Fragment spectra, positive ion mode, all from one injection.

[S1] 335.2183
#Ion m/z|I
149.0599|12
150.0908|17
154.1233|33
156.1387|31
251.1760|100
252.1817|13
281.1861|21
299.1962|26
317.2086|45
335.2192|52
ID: Ion C15H31N2O6+, likely [M+H]+ of C15H30N2O6; structure open. (p = 0.76). Elutes at 2.5 min.
Peak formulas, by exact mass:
  335.2192 = C15H31N2O6+ (precursor)
  299.1962 = C15H27N2O4+ (2 H2O lost)
  281.1861 = C15H25N2O3+ (3 H2O lost)
  251.1760 = C14H23N2O2+ (CH8O4 lost)
  156.1387 = C9H18NO+
  154.1233 = C9H16NO+
  150.0908 = C9H12NO+
  149.0599 = C9H9O2+

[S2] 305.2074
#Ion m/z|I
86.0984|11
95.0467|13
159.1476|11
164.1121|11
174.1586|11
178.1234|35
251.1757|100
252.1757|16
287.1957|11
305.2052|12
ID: Tentative composition C14H29N2O5+. (p = 0.55). Elutes at 2.5 min.
Peak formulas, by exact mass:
  305.2052 = C14H29N2O5+ (precursor)
  287.1957 = C14H27N2O4+ (H2O lost)
  251.1757 = C14H23N2O2+ (3 H2O lost)
  178.1234 = C11H16NO+

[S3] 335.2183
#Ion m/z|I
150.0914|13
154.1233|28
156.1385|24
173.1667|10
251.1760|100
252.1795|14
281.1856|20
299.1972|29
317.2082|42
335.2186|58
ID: Ion C15H31N2O6+, likely [M+H]+ of C15H30N2O6; structure open. (p = 0.76). Elutes at 2.5 min.
Peak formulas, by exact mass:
  335.2186 = C15H31N2O6+ (precursor)
  299.1972 = C15H27N2O4+ (2 H2O lost)
  281.1856 = C15H25N2O3+ (3 H2O lost)
  251.1760 = C14H23N2O2+ (CH8O4 lost)
  156.1385 = C9H18NO+
  154.1233 = C9H16NO+
  150.0914 = C9H12NO+

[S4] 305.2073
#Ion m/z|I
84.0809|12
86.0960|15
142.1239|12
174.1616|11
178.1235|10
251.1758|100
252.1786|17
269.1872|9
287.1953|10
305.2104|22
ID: Tentative composition C14H29N2O5+. (p = 0.68). Elutes at 2.5 min.
Peak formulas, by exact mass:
  305.2104 = C14H29N2O5+ (precursor)
  251.1758 = C14H23N2O2+ (3 H2O lost)
  178.1235 = C11H16NO+
  86.0960 = C5H12N+
  84.0809 = C5H10N+

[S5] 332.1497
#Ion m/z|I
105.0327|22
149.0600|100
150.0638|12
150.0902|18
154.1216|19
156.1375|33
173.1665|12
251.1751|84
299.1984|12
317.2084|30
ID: The ion is C18H22NO5+. Elutes at 2.5 min.

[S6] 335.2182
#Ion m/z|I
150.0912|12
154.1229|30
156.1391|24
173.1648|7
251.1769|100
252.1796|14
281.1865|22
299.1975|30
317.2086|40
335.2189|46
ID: Ion C15H31N2O6+, likely [M+H]+ of C15H30N2O6; structure open. Elutes at 2.5 min.

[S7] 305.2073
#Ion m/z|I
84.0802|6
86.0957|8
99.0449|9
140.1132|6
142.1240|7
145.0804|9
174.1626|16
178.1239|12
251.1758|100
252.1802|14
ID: Tentative composition C14H29N2O5+. Another ion of the same compound would help confirm this. (p = 0.59). Elutes at 2.5 min.
Peak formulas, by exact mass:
  251.1758 = C14H23N2O2+ (3 H2O lost)
  99.0449 = C5H7O2+
  86.0957 = C5H12N+
  84.0802 = C5H10N+

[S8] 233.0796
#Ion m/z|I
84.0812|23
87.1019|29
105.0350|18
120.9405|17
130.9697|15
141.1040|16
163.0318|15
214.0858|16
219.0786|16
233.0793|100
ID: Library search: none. No formula scored well. Small ions: 84.0812 C5H10N+. Elutes at 2.5 min.

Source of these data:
Organism: Homo sapiens
MS platform: maXis
Preparation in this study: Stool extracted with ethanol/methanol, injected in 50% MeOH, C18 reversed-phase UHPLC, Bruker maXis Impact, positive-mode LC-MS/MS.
Material: stool
Extract: ethanol extraction
Recent antibiotic use: <6 months
Title: CMI - UVA Fecal Metabolomics 10.11.2018
